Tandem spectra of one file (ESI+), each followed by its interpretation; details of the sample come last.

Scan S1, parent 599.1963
107.0490;999 [C7H7O+ hydroxybenzyl] | 235.0596;304 [C12H11O5+] | 259.0593;352 [C14H11O5+] | 301.0710;358 [C16H13O6+] | 329.1015;366 [C18H17O6+] | 341.1015;433 [C19H17O6+] | 353.1019;619 | 365.1022;420 | 383.1111;543 | 395.1122;825 | 407.1122;531 | 413.1225;263 | 419.1125;497 [C24H19O7+ loss of C3H16O8] | 431.1288;488 | 449.1233;319 [C25H21O8+ loss of C2H14O7] | 461.1266;306 [C19H25O13+ loss of C8H10O2] | 479.1321;299 [C26H23O9+ loss of CH12O6] | 497.1431;282 [C26H25O10+ loss of CH10O5]
Which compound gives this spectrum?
[M+H]+ of C27H34O15, probably Phloretin + C-Hex, C-Hex, O=C(CCc1ccc(O)cc1)c1c(O)c(C2OC(CO)C(O)C(O)C2O)c(O)c(C2OC(CO)C(O)C(O)C2O)c1O. Class: Linear 1,3-diarylpropanoids. It comes off at 3.7 min.
Ranked candidates for C27H34O15 [M+H]+: Phloretin + C-Hex, C-Hex, O=C(CCc1ccc(O)cc1)c1c(O)c(C2OC(CO)C(O)C(O)C2O)c(O)c(C2OC(CO)C(O)C(O)C2O)c1O, p=76%; O=C(CCc1cc(C2OC(CO)C(O)C(O)C2O)c(O)c(C2OC(CO)C(O)C(O)C2O)c1)c1c(O)cc(O)cc1O, p=4%; none of these, p=20%

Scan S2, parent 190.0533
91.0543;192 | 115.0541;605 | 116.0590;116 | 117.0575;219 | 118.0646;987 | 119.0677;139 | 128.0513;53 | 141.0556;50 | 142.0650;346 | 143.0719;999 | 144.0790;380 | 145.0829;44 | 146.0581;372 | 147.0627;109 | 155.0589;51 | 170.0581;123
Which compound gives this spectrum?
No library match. No confident formula. Fragments with one fitting formula: 115.0541 C9H7+. It comes off at 0.8 min.

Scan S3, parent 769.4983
120.9650;77 | 164.0072;168 [C6H5NaO4+•] | 184.0719;201 [C9H12O4+•] | 195.0020;999 [C3H9NaO6P+] | 325.2144;79 | 439.2228;54 [C21H37NaO6P+] | 489.2481;103 | 575.5037;140 [C37H67O4+ loss of C3H8NaO6P] | 576.5028;110 | 597.4827;90 | 598.4943;71 | 603.5305;111 | 604.5414;67 | 615.4973;52 | 625.5148;120 | 723.4929;100 [C39H73NaO8P+ loss of CH2O2] | 766.5376;141 | 767.5425;63
Identity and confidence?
C40H75NaO10P+; most likely C40H75O10P as [M+Na]+. No structure assigned. Class: Glycerophospholipids. It comes off at 10.0 min.

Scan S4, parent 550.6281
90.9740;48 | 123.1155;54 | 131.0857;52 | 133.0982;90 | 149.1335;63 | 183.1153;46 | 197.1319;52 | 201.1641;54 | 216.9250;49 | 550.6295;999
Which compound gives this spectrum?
Best ion formula, uncertain: C38H80N+. It comes off at 13.0 min.

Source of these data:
Organism or sample type: Solanum lycopersicum
Instrument: maXis
Study design: Tomato samples from different sources (grocery store, farmer's market, home garden), product types (fresh, canned, sundried) and ripening days were profiled by untargeted LC-MS/MS for a food metabolomics class. The design allows comparison of storage time and product type.
Sample: organic: yes; extract: ethanol-water (19:1); strain: cherry tomato; setting: Grocery store; treatment: fresh; material: tomato fruit; method: C18 reverse phase, positive ESI, maXis Impact
Data set: Sytem wide MS class 2018 Food group 2 tomato
Repository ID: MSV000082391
